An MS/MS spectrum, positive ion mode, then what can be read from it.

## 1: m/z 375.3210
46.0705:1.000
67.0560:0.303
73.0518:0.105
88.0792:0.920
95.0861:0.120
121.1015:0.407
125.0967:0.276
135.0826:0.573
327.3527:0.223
Low-mass fragments fit 121.1015 C9H13+, 95.0861 C7H11+. No confident formula. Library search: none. Retention time: 8.0 min.

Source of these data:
Source given for the study: unidentified soil organisms
Mass spectrometer: TripleTOF 5600
Study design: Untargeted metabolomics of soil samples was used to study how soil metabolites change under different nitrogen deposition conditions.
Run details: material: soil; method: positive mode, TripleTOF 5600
Data set: Nitrogen deposition soil samples
Repository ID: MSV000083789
